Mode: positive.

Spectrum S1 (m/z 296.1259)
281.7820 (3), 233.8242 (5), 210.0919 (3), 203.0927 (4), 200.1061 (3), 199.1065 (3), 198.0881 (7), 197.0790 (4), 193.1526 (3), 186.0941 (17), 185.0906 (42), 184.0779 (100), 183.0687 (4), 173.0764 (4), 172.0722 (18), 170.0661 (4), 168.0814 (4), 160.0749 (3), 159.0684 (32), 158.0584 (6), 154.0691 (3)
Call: Reads as calcium adduct ion (CaC14H24O4+). tR 5.1 min.

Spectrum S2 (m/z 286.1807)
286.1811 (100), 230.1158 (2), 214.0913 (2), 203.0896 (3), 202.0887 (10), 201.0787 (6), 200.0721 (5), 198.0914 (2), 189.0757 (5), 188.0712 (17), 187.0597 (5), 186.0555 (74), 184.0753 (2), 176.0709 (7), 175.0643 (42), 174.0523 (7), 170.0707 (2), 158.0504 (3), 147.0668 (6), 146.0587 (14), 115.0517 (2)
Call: Reads as calcium adduct ion (CaC15H29NNa+). tR 5.1 min.

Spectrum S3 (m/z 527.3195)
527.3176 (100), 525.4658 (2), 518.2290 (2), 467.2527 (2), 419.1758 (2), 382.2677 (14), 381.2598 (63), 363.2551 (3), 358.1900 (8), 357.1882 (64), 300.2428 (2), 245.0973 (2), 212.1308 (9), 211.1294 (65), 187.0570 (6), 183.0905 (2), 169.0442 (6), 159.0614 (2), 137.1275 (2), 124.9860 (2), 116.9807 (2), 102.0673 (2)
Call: [M+Na]+ of C26H48O9; probably Rha-C10-C10, CCCCCCCC(CC(=O)O)OC(=O)CC(CCCCCCC)OC1OC(C)C(O)C(O)C1O or a near isomer. tR 5.2 min.
Structure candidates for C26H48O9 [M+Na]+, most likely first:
- Rha-C10-C10, CCCCCCCC(CC(=O)O)OC(=O)CC(CCCCCCC)OC1OC(C)C(O)C(O)C1O 0.80
- none of these 0.20
Annotated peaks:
- 527.3176 C26H48NaO9+ precursor
- 381.2598 C20H38NaO5+
- 211.1294 C10H20NaO3+
- 187.0570 C6H12NaO5+

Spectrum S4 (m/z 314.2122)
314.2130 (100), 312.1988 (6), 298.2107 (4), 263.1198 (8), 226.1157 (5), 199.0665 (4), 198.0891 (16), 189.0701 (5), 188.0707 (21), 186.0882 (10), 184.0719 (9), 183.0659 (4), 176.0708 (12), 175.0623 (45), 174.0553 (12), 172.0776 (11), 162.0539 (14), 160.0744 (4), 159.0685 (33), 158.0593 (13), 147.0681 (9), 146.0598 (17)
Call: Likely formula C20H27NO2 ([M+H]+, ion C20H28NO2+). Likely class: Quinolines and derivatives. tR 5.2 min.
Structure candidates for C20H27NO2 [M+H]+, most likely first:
- 1-hydroxy-2-[(Z)-undec-4-enyl]quinolin-4-one, CCCCCCC=CCCCc1cc(=O)c2ccccc2n1O 0.21
- CCCCCCC=CCCCc1[nH]c2ccccc2c(=O)c1O (in silico) 0.03
- none of these 0.76
Annotated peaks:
- 314.2130 C20H28NO2+ precursor
- 198.0891 C13H12NO+
- 188.0707 C11H10NO2+
- 176.0708 C10H10NO2+
- 174.0553 C10H8NO2+
- 172.0776 C11H10NO+
- 162.0539 C9H8NO2+
- 158.0593 C10H8NO+
- 146.0598 C9H8NO+

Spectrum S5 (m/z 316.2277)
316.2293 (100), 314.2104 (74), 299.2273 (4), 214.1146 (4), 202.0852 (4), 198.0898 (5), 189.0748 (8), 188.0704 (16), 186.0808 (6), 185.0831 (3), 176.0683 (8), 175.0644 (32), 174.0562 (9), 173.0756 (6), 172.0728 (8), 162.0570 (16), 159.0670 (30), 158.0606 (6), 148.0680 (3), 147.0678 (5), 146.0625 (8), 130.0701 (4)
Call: Likely formula C20H29NO2 ([M+H]+, ion C20H30NO2+). tR 5.2 min.

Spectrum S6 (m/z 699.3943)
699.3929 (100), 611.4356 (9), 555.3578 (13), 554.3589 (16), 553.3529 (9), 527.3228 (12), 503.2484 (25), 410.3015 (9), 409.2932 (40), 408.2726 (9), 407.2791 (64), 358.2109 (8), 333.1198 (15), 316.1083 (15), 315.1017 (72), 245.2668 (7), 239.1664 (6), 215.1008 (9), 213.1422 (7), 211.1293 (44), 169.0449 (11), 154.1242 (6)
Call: Likely formula C34H60O13 ([M+Na]+, ion C34H60NaO13+). This scan alone may not settle the call. tR 5.2 min.
Structure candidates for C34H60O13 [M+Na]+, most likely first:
- CCCCCCCC=CC(CC(=O)O)OC(=O)CC(CCCCCCC)OC1OC(C)C(O)C(O)C1OC1OC(C)C(O)C(O)C1O (in silico) 0.10
- none of these 0.90
Annotated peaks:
- 555.3578 C30H51O9+
- 333.1198 C14H21O9+
- 239.1664 C14H23O3+
- 211.1293 C10H20NaO3+

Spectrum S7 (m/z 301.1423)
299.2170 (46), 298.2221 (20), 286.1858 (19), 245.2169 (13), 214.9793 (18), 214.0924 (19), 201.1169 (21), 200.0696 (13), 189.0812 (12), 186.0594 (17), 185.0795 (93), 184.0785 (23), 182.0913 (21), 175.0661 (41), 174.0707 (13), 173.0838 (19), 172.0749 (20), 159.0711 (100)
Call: Ion formula C16H22NaO4+; adduct and structure open. Another ion of the same compound would help confirm this. tR 5.2 min.

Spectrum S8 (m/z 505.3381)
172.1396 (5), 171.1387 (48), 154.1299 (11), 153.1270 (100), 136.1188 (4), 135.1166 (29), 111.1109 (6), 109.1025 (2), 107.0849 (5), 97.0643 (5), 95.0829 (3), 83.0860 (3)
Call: [M+H]+ of C26H48O9; probably Rha-C10-C10, CCCCCCCC(CC(=O)O)OC(=O)CC(CCCCCCC)OC1OC(C)C(O)C(O)C1O or a near isomer. tR 5.3 min.
Structure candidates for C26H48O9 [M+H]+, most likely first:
- Rha-C10-C10, CCCCCCCC(CC(=O)O)OC(=O)CC(CCCCCCC)OC1OC(C)C(O)C(O)C1O 0.79
- none of these 0.21
Annotated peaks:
- 171.1387 C10H19O2+
- 153.1270 C10H17O+
- 135.1166 C10H15+
- 107.0849 C8H11+
- 97.0643 C6H9O+

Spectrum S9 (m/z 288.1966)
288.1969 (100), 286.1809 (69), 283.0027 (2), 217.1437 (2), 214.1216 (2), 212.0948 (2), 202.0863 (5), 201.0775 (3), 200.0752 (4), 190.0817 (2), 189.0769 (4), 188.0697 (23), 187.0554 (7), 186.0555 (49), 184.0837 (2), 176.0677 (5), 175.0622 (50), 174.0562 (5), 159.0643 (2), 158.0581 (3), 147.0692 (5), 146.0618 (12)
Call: Ion formula C18H26NO2+; adduct and structure open. tR 5.3 min.

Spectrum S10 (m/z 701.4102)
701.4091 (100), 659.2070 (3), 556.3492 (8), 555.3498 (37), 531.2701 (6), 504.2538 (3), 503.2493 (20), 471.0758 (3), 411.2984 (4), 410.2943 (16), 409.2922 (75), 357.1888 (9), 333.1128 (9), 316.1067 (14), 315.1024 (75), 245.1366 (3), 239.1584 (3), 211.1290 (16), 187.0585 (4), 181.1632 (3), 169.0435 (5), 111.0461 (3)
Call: [M+Na]+ of C34H62O13; a weak lead is CCCCCCCCCC(CC(=O)O)OC(=O)CC(CCCCCCC)OC1OC(C)C(O)C(O)C1OC1OC(C)C(O)C(O)C1O or something close to it. Likely class: Fatty Acyls. tR 5.4 min.
Structure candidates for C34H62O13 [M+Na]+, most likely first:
- CCCCCCCCCC(CC(=O)O)OC(=O)CC(CCCCCCC)OC1OC(C)C(O)C(O)C1OC1OC(C)C(O)C(O)C1O 0.38
- none of these 0.62
Annotated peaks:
- 701.4091 C34H62NaO13+ precursor
- 555.3498 C28H52NaO9+
- 211.1290 C10H20NaO3+

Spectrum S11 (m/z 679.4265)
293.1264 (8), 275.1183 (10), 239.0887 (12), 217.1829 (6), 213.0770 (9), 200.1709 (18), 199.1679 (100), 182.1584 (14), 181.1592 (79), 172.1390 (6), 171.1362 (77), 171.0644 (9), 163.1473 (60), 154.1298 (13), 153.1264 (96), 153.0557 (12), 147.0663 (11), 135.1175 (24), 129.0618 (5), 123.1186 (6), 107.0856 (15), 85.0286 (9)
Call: [M+H]+ of C34H62O13; a weak lead is CCCCCCCCCC(CC(=O)OC(CCCCCCC)CC(=O)O)OC1OC(C)C(O)C(O)C1OC1OC(C)C(O)C(O)C1O or something close to it. Likely class: Fatty Acyls. tR 5.4 min.
Structure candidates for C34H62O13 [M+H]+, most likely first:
- CCCCCCCCCC(CC(=O)OC(CCCCCCC)CC(=O)O)OC1OC(C)C(O)C(O)C1OC1OC(C)C(O)C(O)C1O 0.17
- CCCCCCCCCC(CC(=O)O)OC(=O)CC(CCCCCCC)OC1OC(C)C(O)C(O)C1OC1OC(C)C(O)C(O)C1O 0.14
- none of these 0.69
Annotated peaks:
- 293.1264 C12H21O8+
- 239.0887 C12H15O5+
- 213.0770 C10H13O5+
- 199.1679 C12H23O2+
- 181.1592 C12H21O+
- 171.1362 C10H19O2+
- 171.0644 C8H11O4+
- 163.1473 C12H19+
- 153.1264 C10H17O+
- 153.0557 C8H9O3+
- 147.0663 C6H11O4+
- 135.1175 C10H15+
- 123.1186 C9H15+
- 107.0856 C8H11+
- 85.0286 C4H5O2+

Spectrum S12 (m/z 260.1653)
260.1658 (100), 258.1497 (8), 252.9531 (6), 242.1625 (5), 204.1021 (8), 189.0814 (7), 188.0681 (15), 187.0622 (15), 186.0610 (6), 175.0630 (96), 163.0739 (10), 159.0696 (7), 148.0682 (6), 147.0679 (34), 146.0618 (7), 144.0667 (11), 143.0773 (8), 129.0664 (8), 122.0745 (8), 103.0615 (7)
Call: [M+H]+ of C16H21NO2; best candidate, uncertain: 2-heptyl-3-hydroxy-4(1H)-Quinolone, CCCCCCCc1nc2ccccc2c(O)c1O. Likely class: Quinolines and derivatives. tR 5.6 min.
Structure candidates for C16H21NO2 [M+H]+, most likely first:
- 2-heptyl-3-hydroxy-4(1H)-Quinolone, CCCCCCCc1nc2ccccc2c(O)c1O 0.59
- 2-heptan-2-yl-3-hydroxy-1H-quinolin-4-one, CCCCCC(C)c1[nH]c2ccccc2c(=O)c1O 0.05
- none of these 0.36
Annotated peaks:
- 260.1658 C16H22NO2+ precursor
- 204.1021 C12H14NO2+
- 163.0739 C10H11O2+
- 146.0618 C9H8NO+

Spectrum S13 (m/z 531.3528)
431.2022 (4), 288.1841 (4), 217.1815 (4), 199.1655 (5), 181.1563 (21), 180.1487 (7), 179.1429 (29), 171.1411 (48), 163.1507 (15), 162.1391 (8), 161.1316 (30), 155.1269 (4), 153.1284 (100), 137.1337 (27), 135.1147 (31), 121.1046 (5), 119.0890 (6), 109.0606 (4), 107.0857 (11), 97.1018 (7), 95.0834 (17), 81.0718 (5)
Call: Likely formula C28H50O9 ([M+H]+, ion C28H51O9+). Likely class: Fatty Acyls. tR 5.6 min.
Structure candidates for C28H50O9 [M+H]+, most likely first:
- CCCCCCC=CCC(CC(=O)OC(CCCCCCC)CC(=O)O)OC1OC(C)C(O)C(O)C1O 0.30
- CCCCCCC=CCC(CC(=O)O)OC(=O)CC(CCCCCCC)OC1OC(C)C(O)C(O)C1O (in silico) 0.05
- none of these 0.65
Annotated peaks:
- 179.1429 C12H19O+
- 161.1316 C12H17+
- 153.1284 C10H17O+
- 137.1337 C10H17+
- 107.0857 C8H11+
- 97.1018 C7H13+

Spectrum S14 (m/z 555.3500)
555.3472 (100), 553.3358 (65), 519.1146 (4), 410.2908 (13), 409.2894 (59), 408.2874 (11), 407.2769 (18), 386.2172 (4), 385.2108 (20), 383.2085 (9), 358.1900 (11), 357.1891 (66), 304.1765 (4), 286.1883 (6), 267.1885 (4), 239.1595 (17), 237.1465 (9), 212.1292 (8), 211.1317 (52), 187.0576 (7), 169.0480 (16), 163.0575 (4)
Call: Likely formula C28H52O9 ([M+Na]+, ion C28H52NaO9+). This scan alone may not settle the call. tR 5.6 min.
Structure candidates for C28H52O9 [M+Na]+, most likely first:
- CCCCCCCCCC(CC(=O)O)OC(=O)CC(CCCCCCC)OC1OC(C)C(O)C(O)C1O 0.30
- CCCCCCCCCC(CC(=O)OC(CCCCCCC)CC(=O)O)OC1OC(C)C(O)C(O)C1O 0.10
- none of these 0.60
Annotated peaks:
- 555.3472 C28H52NaO9+ precursor
- 409.2894 C22H42NaO5+
- 407.2769 C22H40NaO5+
- 383.2085 C18H32NaO7+
- 239.1595 C12H24NaO3+
- 187.0576 C6H12NaO5+

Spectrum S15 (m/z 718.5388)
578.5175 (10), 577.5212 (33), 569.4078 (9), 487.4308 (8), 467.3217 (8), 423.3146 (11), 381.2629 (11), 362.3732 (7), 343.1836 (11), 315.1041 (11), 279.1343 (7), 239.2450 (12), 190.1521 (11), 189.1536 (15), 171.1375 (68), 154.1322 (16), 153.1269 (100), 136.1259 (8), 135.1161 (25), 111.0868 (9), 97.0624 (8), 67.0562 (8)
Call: A weak lead: PE 34:1, C39H76NO8P, [M+H]+. tR 5.6 min.
Annotated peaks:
- 578.5175 C36H68NO4+
- 577.5212 C37H69O4+
- 423.3146 C25H43O5+
- 381.2629 C22H37O5+
- 279.1343 C12H24O5P+
- 171.1375 C10H19O2+
- 153.1269 C10H17O+
- 135.1161 C10H15+

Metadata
Sample origin: Pseudomonas aeruginosa
Acquired on: microTOF LC
Study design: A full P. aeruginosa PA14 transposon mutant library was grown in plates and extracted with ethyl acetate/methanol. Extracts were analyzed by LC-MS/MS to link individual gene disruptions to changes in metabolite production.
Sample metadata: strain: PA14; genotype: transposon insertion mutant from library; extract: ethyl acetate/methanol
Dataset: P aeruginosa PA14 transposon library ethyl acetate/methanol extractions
